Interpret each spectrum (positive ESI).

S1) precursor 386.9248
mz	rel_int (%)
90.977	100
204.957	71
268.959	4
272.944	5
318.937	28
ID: Likely inorganic or metal-containing ion. (p = 0.80). It comes off at 44 s.

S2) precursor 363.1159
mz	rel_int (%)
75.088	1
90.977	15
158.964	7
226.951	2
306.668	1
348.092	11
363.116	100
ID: Ion formula probably C21H19N2O2S+. It comes off at 264 s.

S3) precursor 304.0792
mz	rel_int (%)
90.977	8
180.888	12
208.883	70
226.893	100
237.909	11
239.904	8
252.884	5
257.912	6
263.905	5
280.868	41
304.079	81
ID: Ion formula probably C13H15NNaO6+. Another ion of the same compound would help confirm this. Some main peaks are unassigned, so the spectrum may be mixed. It comes off at 254 s.

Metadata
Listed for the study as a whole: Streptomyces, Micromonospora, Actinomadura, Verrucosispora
Acquired on: Q Exactive
Run details: method: Q Exactive, C18, positive mode; medium: medium A1; extract: ethyl acetate; time: 7 days; strain: PTE-038; material: bacterial culture crude extract
Project: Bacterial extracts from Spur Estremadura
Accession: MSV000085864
